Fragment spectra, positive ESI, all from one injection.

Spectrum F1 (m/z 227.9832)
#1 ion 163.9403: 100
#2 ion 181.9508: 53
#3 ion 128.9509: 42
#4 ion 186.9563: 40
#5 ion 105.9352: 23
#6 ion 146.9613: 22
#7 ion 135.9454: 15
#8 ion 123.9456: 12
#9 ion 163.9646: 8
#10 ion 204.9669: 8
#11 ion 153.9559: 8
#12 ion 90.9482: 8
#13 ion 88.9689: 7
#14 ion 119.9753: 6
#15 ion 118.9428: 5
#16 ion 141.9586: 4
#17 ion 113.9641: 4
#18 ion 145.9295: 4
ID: Reads as inorganic or metal-containing ion. Retention time: 288 s.

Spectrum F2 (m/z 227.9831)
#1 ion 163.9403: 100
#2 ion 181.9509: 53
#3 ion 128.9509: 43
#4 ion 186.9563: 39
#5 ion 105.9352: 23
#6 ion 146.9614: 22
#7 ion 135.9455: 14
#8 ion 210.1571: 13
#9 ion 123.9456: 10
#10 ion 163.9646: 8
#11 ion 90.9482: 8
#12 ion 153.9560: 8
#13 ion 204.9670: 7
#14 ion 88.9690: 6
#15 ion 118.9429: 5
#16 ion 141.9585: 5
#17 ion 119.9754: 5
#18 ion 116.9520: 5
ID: Reads as inorganic or metal-containing ion. Retention time: 294 s.

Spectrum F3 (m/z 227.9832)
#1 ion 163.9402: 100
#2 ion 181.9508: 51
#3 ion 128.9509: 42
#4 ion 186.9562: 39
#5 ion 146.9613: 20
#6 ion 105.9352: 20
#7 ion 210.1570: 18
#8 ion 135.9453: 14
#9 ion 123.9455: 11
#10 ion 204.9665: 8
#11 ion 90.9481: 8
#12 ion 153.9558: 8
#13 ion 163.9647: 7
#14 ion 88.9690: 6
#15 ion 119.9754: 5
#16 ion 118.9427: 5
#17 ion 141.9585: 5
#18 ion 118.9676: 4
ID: Reads as inorganic or metal-containing ion. Retention time: 299 s.

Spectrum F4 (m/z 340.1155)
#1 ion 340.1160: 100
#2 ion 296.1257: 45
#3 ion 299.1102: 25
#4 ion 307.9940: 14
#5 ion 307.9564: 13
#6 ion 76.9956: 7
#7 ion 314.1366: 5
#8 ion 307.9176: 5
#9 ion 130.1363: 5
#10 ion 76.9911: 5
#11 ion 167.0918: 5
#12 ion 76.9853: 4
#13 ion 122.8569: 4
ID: Losses from the precursor: CO2 to 296.1257. Ion formula probably C17H19NNaO5+. Another ion of the same compound would help confirm this. Retention time: 299 s.

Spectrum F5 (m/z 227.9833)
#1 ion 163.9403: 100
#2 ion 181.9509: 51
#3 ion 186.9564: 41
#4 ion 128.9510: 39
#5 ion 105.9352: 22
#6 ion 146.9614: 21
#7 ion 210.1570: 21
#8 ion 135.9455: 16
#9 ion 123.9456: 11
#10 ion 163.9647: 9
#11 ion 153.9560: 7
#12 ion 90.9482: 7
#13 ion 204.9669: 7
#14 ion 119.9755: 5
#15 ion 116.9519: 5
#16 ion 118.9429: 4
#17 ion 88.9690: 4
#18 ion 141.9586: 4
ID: Reads as inorganic or metal-containing ion. Retention time: 304 s.

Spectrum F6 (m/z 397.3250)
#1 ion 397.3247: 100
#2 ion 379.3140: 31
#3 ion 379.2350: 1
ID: Ranked ion formulas (unconfirmed): C23H45N2OS+, score 0.26. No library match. Retention time: 307 s.

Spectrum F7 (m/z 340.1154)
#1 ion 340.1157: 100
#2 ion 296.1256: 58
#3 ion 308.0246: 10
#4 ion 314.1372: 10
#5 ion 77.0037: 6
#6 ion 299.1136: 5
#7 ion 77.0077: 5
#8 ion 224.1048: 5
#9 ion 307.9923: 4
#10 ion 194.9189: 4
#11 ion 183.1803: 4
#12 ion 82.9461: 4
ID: Losses from the precursor: CO2 to 296.1256. Ion C17H19NNaO5+, likely [M+Na]+ of C17H19NO5; structure open. Another ion of the same compound would help confirm this. Retention time: 310 s.

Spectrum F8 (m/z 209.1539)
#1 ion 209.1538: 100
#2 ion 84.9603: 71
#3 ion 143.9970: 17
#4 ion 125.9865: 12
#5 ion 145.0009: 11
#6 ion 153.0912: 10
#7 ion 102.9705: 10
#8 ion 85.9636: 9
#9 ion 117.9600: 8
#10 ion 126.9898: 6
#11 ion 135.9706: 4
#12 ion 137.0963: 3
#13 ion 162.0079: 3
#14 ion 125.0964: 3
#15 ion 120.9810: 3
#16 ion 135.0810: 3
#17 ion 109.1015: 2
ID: Losses from the precursor: C4H8 to 153.0912. Ion formula probably C13H21O2+. Another ion of the same compound would help confirm this. Much of the strong signal is not assigned to this ion. Retention time: 313 s.

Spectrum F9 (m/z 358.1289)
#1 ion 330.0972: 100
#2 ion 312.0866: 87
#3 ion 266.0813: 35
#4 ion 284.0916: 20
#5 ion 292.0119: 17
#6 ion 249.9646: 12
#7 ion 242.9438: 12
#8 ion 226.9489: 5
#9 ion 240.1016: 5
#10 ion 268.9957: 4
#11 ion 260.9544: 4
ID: Assigned ions: 330.0972 C17H16NO6+, 312.0866 C17H14NO5+, 284.0916 C16H14NO4+, 266.0813 C16H12NO3+. Ion C19H20NO6+, likely [M+H]+ of C19H19NO6; structure open. Retention time: 318 s.
Possible structures for C19H19NO6 [M+H]+ (probability): CCOC(=O)c1cn2c(cc1=O)-c1cc3c(cc1CC2)OCC(O)CO3, p=10% | something else, p=90%

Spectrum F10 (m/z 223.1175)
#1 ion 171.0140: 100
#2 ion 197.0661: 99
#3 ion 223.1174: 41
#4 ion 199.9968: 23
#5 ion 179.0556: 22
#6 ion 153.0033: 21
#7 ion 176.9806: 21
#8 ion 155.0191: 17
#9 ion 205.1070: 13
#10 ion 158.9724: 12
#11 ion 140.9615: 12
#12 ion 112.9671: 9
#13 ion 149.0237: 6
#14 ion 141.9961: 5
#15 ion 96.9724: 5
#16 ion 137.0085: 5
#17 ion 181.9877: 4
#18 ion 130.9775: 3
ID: Losses from the precursor: H2O to 205.1070. Ion formula probably C9H19O6+. This spectrum alone may not be enough to confirm it. Much of the strong signal is not assigned to this ion. Retention time: 319 s.

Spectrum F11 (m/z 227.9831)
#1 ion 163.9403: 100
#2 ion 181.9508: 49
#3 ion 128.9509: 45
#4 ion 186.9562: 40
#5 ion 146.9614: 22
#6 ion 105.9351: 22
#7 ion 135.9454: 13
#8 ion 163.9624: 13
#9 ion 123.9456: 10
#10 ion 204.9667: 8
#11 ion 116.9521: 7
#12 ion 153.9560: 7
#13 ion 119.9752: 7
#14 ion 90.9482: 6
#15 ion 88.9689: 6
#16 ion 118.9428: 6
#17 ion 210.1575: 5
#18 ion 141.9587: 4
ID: Reads as inorganic or metal-containing ion. Retention time: 319 s.

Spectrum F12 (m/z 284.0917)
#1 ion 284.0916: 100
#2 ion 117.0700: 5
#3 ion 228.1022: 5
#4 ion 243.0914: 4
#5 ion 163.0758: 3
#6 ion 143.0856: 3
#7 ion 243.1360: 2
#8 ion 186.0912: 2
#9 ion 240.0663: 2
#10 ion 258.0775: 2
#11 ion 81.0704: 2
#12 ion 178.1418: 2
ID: Assigned ions: 240.0663 C14H10NO3+, 228.1022 C14H14NO2+, 186.0912 C12H12NO+, 163.0758 C10H11O2+, 143.0856 C11H11+, 117.0700 C9H9+. Ion formula probably C16H14NO4+. Retention time: 323 s.

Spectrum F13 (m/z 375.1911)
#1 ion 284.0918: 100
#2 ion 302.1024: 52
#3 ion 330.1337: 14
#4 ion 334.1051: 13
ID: Losses from the precursor: C2H7N to 330.1337. Fragment formulas: 330.1337 C18H20NO5+, 302.1024 C16H16NO5+. Ion formula probably C20H27N2O5+. Much of the strong signal is not assigned to this ion. Retention time: 324 s.

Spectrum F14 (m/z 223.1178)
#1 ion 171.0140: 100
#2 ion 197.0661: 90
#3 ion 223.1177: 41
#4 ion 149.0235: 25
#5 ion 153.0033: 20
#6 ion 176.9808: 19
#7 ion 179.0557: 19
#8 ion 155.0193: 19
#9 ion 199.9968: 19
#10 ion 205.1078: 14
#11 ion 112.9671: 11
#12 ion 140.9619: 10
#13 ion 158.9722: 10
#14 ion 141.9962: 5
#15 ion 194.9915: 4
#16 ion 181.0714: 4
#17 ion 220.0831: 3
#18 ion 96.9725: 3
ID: Losses from the precursor: H2O to 205.1078. Ion formula probably C9H19O6+. This spectrum alone may not be enough to confirm it. Much of the strong signal is not assigned to this ion. Retention time: 324 s.

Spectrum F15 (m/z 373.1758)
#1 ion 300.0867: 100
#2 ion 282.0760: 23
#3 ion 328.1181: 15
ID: Losses from the precursor: C2H7N to 328.1181. Ion C20H25N2O5+, likely [M+H]+ of C20H24N2O5; structure open. Likely class: Carboxylic acids and derivatives. A better scan would help confirm this. Retention time: 324 s.
Possible structures for C20H24N2O5 [M+H]+ (probability): O=C(O)C(Cc1ccccc1)NC(=O)C1CCCN1Cc1ccc(CO)o1 (in silico), p=18% | something else, p=82%

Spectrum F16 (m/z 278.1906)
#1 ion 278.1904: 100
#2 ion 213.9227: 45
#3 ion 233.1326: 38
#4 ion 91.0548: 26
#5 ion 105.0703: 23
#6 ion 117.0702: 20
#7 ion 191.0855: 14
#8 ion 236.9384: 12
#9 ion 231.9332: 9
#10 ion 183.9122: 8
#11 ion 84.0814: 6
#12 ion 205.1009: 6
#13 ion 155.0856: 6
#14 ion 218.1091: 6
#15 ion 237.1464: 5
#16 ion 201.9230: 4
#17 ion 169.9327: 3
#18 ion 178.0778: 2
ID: Losses from the precursor: C2H7N to 233.1326. Assigned ions: 233.1326 C18H17+, 191.0855 C15H11+, 117.0702 C9H9+, 105.0703 C8H9+, 91.0548 C7H7+, 84.0814 C5H10N+. The ion is C20H24N+. Likely class: Dibenzocycloheptenes. Retention time: 325 s.

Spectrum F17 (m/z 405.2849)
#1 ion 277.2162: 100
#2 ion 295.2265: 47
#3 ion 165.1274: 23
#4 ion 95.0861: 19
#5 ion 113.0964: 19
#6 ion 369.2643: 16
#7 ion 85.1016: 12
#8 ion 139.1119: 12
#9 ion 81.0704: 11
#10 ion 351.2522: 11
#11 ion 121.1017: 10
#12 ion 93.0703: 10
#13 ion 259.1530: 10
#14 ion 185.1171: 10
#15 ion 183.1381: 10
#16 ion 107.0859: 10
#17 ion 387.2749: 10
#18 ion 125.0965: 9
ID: Losses from the precursor: 2 H2O to 369.2643. Peaks explained: 295.2265 C18H31O3+, 277.2162 C18H29O2+, 165.1274 C11H17O+. Tentatively the lipid MG 18:1;O3 (C21H40O7, [M+H]+). Retention time: 325 s.

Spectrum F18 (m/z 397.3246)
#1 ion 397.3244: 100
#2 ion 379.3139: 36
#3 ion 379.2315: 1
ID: Losses from the precursor: H2O to 379.3139. Ranked ion formulas (unconfirmed): C23H45N2OS+, score 0.27. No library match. Retention time: 328 s.

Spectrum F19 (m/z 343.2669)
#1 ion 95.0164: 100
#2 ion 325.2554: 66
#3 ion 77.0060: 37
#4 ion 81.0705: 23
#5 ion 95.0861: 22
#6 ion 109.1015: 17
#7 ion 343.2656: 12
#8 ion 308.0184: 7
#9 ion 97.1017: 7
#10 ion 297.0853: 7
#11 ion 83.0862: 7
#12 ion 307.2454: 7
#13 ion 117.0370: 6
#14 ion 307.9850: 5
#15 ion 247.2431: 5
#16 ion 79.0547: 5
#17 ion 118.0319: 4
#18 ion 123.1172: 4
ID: Main product ions: 95.0861 C7H11+, 95.0164 C2H7O2S+, 81.0705 C6H9+, 77.0060 C2H5OS+. Ion C20H39O2S+, likely [M+H]+ of C20H38O2S; structure open. Retention time: 329 s.
Possible structures for C20H38O2S [M+H]+ (probability): CCCCCC=CCC=CCCCCCCCCS(=O)CCO (in silico), p=18% | something else, p=82%

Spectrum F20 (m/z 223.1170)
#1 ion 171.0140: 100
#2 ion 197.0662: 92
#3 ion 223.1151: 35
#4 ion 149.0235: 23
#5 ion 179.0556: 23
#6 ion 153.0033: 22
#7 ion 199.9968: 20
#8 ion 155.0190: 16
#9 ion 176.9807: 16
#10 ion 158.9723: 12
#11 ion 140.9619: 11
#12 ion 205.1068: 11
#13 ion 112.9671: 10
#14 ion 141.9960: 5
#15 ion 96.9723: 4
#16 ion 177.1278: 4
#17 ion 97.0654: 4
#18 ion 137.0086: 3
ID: Losses from the precursor: H2O to 205.1068. Ion formula probably C9H19O6+. This spectrum alone may not be enough to confirm it. Much of the strong signal is not assigned to this ion. Retention time: 329 s.

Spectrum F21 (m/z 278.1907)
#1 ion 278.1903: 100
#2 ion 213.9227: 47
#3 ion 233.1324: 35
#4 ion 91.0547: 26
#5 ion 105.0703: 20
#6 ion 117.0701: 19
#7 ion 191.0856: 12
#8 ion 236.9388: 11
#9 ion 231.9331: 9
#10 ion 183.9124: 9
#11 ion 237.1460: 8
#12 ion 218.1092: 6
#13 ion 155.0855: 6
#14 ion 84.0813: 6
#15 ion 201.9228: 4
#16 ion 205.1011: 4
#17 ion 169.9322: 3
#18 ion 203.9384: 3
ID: Losses from the precursor: C2H7N to 233.1324. Peaks explained: 233.1324 C18H17+, 91.0547 C7H7+. The ion is C20H24N+. Likely class: Dibenzocycloheptenes. Retention time: 330 s.

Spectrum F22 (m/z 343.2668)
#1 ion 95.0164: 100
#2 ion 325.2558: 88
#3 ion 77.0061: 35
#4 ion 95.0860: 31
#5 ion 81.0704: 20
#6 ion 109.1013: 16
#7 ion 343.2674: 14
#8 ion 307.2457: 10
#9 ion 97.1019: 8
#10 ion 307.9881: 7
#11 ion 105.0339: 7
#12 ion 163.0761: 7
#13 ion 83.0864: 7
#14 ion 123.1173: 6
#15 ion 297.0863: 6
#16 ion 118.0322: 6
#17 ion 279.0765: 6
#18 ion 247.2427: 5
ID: Main product ions: 325.2558 C20H37OS+, 95.0164 C2H7O2S+. Ion C20H39O2S+, likely [M+H]+ of C20H38O2S; structure open. Retention time: 334 s.
Possible structures for C20H38O2S [M+H]+ (probability): CCCCCC=CCC=CCCCCCCCCS(=O)CCO (in silico), p=18% | something else, p=82%

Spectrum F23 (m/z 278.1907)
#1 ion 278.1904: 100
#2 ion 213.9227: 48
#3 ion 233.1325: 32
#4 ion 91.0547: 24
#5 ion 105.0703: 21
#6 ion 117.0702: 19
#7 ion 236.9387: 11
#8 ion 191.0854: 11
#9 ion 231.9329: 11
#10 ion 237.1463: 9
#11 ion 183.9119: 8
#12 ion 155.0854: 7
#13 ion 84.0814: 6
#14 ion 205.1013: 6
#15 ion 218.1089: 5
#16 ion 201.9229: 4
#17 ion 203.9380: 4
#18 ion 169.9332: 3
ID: Losses from the precursor: C2H7N to 233.1325. Assigned ions: 233.1325 C18H17+, 191.0854 C15H11+, 155.0854 C12H11+, 117.0702 C9H9+, 105.0703 C8H9+, 91.0547 C7H7+. The ion is C20H24N+. Likely class: Dibenzocycloheptenes. Retention time: 335 s.

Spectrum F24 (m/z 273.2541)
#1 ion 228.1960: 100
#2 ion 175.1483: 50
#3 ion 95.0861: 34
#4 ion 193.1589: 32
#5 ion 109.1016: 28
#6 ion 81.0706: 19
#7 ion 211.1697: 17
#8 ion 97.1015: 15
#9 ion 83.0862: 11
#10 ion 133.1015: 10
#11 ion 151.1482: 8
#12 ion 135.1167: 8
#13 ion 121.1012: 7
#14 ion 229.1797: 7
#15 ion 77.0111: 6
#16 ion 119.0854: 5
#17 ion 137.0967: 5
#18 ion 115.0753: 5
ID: Losses from the precursor: C2H7N to 228.1960. Small ions: 109.1016 C8H13+, 97.1015 C7H13+, 95.0861 C7H11+, 83.0862 C6H11+, 81.0706 C6H9+. Ranked ion formulas (unconfirmed): C15H33N2O2+, score 0.19. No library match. Retention time: 338 s.

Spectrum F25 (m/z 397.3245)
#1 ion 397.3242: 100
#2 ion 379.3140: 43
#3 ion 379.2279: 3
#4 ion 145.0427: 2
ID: Losses from the precursor: H2O to 379.3140. Ranked ion formulas (unconfirmed): C23H45N2OS+, score 0.26. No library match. Retention time: 339 s.

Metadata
MS platform: Q Exactive
Run type: pooled QC
Data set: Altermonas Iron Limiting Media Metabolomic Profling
